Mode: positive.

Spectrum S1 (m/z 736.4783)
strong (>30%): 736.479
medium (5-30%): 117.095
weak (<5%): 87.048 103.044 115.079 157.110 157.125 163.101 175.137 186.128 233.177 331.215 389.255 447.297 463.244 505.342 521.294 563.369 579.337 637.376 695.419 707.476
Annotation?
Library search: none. No confident formula. Eluted at 8.3 min.

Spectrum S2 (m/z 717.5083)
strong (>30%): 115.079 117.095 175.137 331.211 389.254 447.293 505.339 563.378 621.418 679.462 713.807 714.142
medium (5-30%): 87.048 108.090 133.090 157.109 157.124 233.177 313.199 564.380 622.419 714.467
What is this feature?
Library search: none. No confident formula. Eluted at 9.2 min.

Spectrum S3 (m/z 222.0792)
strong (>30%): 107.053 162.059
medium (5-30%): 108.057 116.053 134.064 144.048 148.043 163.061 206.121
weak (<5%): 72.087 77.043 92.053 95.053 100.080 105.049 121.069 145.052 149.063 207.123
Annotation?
Ion C8H16NO4S+, likely [M+H]+ of C8H15NO4S; structure open. Estimated probability 0.80. Eluted at 3.4 min.
Peaks: 107.053 C4H11OS+; 116.053 C5H10NS+; 134.064 C5H12NOS+; 148.043 C5H10NO2S+; 162.059 C6H12NO2S+

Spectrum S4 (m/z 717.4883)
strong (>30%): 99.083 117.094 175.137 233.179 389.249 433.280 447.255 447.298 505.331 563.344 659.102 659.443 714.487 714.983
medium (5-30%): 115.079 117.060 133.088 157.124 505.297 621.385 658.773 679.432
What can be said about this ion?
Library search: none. No confident formula. Eluted at 8.8 min.

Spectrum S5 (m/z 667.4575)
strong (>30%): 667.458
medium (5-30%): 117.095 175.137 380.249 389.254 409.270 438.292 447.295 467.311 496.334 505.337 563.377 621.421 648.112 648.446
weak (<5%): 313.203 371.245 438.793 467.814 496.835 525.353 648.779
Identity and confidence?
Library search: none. No confident formula. Precursor loses C2H6O to 621.421. Eluted at 10.8 min.

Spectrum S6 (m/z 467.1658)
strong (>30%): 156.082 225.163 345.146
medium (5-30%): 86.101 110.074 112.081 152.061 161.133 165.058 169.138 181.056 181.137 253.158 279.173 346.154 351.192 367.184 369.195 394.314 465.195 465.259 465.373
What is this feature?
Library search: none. No confident formula. Eluted at 4.6 min.

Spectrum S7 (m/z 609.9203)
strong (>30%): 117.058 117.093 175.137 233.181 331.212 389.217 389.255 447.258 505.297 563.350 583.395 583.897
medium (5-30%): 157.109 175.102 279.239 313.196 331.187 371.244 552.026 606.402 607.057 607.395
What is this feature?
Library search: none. No confident formula. Eluted at 8.0 min.

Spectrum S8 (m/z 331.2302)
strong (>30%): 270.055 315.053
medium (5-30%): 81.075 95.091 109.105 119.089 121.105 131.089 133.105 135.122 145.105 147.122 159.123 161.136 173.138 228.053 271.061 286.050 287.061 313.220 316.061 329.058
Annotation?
Ion formula probably C21H31O3+. A better scan would help confirm this. Much of the strong signal is not assigned to this ion. Eluted at 4.7 min.

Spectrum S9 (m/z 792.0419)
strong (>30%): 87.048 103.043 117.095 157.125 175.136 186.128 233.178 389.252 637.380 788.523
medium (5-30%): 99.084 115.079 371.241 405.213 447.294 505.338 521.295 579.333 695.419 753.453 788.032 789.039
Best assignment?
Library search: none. No confident formula. Eluted at 8.7 min.

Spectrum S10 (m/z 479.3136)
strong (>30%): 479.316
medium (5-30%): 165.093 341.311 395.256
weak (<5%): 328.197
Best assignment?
Ion formula probably C29H44NaO4+. A better scan would help confirm this. Eluted at 7.6 min.

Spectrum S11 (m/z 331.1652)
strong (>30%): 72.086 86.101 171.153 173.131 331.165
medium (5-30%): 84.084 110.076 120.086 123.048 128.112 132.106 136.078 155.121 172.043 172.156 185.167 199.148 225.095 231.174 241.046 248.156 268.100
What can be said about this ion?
Ion formula probably C16H24N2NaO4+. Another ion of the same compound would help confirm this. Much of the strong signal is not assigned to this ion. Eluted at 3.2 min.

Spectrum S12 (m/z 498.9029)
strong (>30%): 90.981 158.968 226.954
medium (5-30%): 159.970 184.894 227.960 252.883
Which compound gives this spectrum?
Probably not a sample metabolite as such: salt cluster ion, C7H3O10F6Na6+. Estimated probability 0.96. Eluted at 12.3 min.

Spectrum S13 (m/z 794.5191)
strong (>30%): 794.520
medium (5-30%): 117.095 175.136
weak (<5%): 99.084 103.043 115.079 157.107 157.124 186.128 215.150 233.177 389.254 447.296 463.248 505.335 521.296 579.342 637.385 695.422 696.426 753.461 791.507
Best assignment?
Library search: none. No confident formula. Eluted at 8.7 min.

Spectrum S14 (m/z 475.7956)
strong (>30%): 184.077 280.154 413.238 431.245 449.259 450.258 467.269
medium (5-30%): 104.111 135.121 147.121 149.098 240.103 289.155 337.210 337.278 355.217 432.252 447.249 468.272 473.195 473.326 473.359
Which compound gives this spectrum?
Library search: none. No confident formula. Eluted at 6.4 min.

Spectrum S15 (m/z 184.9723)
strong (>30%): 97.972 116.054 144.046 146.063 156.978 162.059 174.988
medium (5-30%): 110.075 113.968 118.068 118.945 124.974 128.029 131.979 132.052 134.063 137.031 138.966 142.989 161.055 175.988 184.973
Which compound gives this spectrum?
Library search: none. No confident formula. Precursor loses CO to 156.978, CH2O2 to 138.966. Eluted at 2.6 min.

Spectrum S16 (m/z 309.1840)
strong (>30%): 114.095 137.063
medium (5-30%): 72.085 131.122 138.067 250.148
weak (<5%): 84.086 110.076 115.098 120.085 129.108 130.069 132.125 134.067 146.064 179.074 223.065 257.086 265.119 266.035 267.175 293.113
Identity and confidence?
Ion C16H25N2O4+, likely [M+H]+ of C16H24N2O4; structure open. Much of the strong signal is not assigned to this ion. Eluted at 3.2 min.

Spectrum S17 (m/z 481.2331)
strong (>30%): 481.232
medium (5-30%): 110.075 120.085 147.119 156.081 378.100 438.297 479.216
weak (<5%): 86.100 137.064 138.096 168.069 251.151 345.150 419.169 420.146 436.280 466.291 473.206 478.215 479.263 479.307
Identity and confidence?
Ion formula C25H34N2NaO6+; adduct and structure open. Another ion of the same compound would help confirm this. Eluted at 4.2 min.

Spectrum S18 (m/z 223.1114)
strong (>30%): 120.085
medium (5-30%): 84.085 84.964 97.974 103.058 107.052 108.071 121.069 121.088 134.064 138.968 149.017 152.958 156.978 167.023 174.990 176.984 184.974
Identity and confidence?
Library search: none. Tentative formulas, best first: C8H19N2O3S+ (score 0.09, explains 42%). Eluted at 1.5 min.

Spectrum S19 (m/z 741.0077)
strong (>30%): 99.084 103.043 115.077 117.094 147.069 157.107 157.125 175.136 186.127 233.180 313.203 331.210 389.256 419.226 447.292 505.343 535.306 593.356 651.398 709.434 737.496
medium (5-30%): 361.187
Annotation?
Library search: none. No confident formula. Eluted at 8.5 min.

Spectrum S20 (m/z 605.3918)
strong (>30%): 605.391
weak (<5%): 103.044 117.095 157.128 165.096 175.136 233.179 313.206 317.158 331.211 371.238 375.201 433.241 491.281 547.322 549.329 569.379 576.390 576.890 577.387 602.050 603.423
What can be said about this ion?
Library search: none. No confident formula. Precursor loses C4H8 to 549.329. Eluted at 7.7 min.

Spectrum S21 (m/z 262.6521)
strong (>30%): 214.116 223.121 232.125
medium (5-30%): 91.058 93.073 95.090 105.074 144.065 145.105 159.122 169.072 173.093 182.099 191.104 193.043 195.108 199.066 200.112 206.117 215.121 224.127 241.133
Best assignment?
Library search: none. No confident formula. Eluted at 5.0 min.

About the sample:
Source: Mus musculus
Mass spectrometer: impact
Study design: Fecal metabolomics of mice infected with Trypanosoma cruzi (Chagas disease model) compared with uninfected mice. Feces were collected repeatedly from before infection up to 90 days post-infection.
Extract: 50% methanol
Material: feces
Latitude and longitude as deposited: 32.84 N, 117.26 W
Health: Chagas disease (infected)
Time: day 17 post-infection
Method: LC-MS C18 positive ESI, maXis Impact
Infection phase: post
Treatment: Trypanosoma cruzi infection (CL+Luc)
Repository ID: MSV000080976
